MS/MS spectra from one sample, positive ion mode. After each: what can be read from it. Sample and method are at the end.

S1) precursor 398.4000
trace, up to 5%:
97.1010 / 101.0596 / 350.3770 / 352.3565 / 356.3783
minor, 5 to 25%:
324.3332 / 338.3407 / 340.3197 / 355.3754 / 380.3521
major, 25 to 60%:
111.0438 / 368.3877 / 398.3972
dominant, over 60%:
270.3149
C25H52NO2+; most likely C25H51NO2 as [M+H]+. No structure assigned. tR 37.5 min.
Peak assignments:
  398.3972 = C25H52NO2+ (precursor)
  368.3877 = C24H50NO+ (CH2O lost)
  340.3197 = C21H42NO2+ (C4H10 lost)
  338.3407 = C22H44NO+ (C3H8O lost)
  270.3149 = C18H40N+ (C7H12O2 lost)

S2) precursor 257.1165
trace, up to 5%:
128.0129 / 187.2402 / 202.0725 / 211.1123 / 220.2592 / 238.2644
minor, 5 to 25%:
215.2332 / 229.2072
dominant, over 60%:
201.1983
Tentative composition C16H17O3+. A better scan would help confirm this. Much of the strong signal is not assigned to this ion. tR 37.6 min.

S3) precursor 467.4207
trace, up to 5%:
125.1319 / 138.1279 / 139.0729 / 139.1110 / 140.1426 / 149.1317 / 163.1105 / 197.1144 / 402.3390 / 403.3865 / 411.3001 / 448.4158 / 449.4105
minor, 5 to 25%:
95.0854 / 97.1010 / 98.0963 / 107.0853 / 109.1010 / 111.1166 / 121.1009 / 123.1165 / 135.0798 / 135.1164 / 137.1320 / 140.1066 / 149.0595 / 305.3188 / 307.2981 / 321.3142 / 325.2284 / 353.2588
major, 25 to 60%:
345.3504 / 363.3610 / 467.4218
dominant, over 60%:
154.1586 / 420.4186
Low-mass fragments fit 154.1586 C10H20N+, 137.1320 C10H17+, 135.1164 C10H15+, 123.1165 C9H15+, 121.1009 C9H13+, 111.1166 C8H15+, 109.1010 C8H13+, 107.0853 C8H11+, 98.0963 C6H12N+, 97.1010 C7H13+, 95.0854 C7H11+. Tentative formulas, best first: C28H55N2O3+ (91% of fragment height). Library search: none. tR 37.7 min.

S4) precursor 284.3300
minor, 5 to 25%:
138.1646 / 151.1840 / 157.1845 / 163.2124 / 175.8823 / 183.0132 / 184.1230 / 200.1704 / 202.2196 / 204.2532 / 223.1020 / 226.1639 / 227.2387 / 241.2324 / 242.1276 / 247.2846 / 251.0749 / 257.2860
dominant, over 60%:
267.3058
The ion is C19H42N+. Much of the strong signal is not assigned to this ion. tR 37.9 min.

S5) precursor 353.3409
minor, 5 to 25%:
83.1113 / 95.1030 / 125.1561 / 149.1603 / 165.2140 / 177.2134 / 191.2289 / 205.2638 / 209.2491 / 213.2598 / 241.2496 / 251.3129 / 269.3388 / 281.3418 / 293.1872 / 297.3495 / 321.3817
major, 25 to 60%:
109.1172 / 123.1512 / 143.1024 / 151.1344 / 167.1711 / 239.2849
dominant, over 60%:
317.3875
The ion is C23H45O2+. A better scan would help confirm this. Much of the strong signal is not assigned to this ion. tR 37.2 min.

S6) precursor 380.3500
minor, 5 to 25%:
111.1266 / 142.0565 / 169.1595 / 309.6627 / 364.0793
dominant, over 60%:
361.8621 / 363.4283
Tentative composition C24H46NO2+. This ion alone may not settle the call. Much of the strong signal is not assigned to this ion. tR 37.4 min.

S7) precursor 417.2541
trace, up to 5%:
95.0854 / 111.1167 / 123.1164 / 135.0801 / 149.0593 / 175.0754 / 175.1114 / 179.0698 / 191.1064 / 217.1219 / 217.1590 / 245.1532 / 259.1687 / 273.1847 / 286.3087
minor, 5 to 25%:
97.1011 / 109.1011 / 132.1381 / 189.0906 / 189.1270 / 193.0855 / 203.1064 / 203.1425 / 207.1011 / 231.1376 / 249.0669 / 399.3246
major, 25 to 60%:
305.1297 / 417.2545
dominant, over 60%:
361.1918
Precursor loses C4H8 to 361.1918. Low-mass fragments fit 132.1381 C7H18NO+, 109.1011 C8H13+, 97.1011 C7H13+. Formula: undetermined. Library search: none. tR 37.3 min.

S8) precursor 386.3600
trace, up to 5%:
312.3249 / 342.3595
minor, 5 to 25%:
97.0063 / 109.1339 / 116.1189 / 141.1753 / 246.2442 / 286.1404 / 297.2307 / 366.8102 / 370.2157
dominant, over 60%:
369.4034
Tentative composition C23H48NO3+. A better scan would help confirm this. Much of the strong signal is not assigned to this ion. tR 37.9 min.

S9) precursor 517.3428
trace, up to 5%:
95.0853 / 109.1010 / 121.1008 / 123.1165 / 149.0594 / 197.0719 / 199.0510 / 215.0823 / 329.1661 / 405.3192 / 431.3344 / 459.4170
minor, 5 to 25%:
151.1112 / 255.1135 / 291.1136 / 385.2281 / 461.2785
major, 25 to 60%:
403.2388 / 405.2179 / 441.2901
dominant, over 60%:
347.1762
Tentative composition C31H50O4P+. tR 37.7 min.
Peak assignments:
  461.2785 = C27H42O4P+ (C4H8 lost)
  405.2179 = C23H34O4P+ (C8H16 lost)
  403.2388 = C24H36O3P+ (C7H14O lost)
  347.1762 = C20H28O3P+ (C11H22O lost)
  291.1136 = C16H20O3P+
  255.1135 = C13H20O3P+
  215.0823 = C10H16O3P+
  199.0510 = C9H12O3P+
  151.1112 = C10H15O+
  123.1165 = C9H15+
  109.1010 = C8H13+

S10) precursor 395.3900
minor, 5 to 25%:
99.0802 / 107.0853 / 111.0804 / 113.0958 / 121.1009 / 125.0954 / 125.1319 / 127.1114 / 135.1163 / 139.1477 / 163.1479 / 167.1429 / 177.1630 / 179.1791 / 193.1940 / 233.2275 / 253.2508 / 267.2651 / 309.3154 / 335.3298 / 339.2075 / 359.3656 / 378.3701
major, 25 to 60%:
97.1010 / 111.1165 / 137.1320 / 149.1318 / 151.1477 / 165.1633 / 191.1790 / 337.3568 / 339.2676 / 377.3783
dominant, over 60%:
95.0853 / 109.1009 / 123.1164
C26H51O2+; most likely C26H50O2 as [M+H]+. No structure assigned. tR 37.4 min.
Peak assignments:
  377.3783 = C26H49O+ (H2O lost)
  359.3656 = C26H47+ (2 H2O lost)
  335.3298 = C23H43O+ (C3H8O lost)
  309.3154 = C21H41O+ (C5H10O lost)
  253.2508 = C17H33O+ (C9H18O lost)
  193.1940 = C14H25+
  191.1790 = C14H23+
  179.1791 = C13H23+
  177.1630 = C13H21+
  167.1429 = C11H19O+
  165.1633 = C12H21+
  163.1479 = C12H19+
  151.1477 = C11H19+
  149.1318 = C11H17+
  139.1477 = C10H19+
  137.1320 = C10H17+
  135.1163 = C10H15+
  127.1114 = C8H15O+
  125.1319 = C9H17+
  125.0954 = C8H13O+
  123.1164 = C9H15+
  121.1009 = C9H13+
  113.0958 = C7H13O+
  111.1165 = C8H15+
  111.0804 = C7H11O+
  109.1009 = C8H13+
  107.0853 = C8H11+
  99.0802 = C6H11O+
  97.1010 = C7H13+
  95.0853 = C7H11+

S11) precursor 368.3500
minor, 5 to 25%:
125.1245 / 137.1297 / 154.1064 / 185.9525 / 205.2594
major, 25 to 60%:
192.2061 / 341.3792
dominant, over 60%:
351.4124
Tentative composition C23H46NO2+. Much of the strong signal is not assigned to this ion. tR 37.5 min.

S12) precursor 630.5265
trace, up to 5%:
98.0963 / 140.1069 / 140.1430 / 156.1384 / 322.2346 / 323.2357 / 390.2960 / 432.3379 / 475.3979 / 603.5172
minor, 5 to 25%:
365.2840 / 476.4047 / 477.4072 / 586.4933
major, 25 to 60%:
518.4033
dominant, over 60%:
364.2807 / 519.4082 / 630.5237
Reads as inorganic or metal-containing ion. A better scan would help confirm this. tR 37.7 min.

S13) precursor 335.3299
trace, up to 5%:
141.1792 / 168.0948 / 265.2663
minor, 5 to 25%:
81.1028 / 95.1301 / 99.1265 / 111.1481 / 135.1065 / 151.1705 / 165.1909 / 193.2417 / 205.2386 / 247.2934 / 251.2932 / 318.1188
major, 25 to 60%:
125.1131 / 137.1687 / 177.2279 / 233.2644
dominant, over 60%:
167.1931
The ion is C23H43O+. A better scan would help confirm this. Much of the strong signal is not assigned to this ion. tR 37.7 min.

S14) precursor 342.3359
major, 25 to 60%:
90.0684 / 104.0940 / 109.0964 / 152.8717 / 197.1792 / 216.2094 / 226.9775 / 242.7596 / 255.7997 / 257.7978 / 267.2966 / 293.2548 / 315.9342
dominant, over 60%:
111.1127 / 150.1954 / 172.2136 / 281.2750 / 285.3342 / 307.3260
Tentative composition C21H44NO2+. Much of the strong signal is not assigned to this ion. tR 37.2 min.

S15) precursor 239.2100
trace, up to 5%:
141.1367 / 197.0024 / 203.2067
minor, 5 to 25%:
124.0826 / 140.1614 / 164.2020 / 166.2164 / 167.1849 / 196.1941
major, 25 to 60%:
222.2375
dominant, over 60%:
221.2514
Tentative composition C14H27N2O+. A better scan would help confirm this. Much of the strong signal is not assigned to this ion. tR 37.3 min.

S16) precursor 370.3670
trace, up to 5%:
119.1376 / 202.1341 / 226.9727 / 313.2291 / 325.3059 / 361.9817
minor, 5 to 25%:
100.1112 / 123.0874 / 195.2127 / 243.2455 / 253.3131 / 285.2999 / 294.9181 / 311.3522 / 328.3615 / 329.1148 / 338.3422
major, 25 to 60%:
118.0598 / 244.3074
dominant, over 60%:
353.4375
Tentative composition C23H48NO2+. A better scan would help confirm this. Much of the strong signal is not assigned to this ion. tR 37.3 min.

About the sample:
Organism or sample type: Homo sapiens
MS platform: LTQ Orbitrap Velos
Sample metadata: treatment: mock infection; time: 0 h; material: primary human airway epithelial cells; method: lipidomics LC-MS/MS positive mode, HSS T3 column, LTQ Orbitrap Velos
Project: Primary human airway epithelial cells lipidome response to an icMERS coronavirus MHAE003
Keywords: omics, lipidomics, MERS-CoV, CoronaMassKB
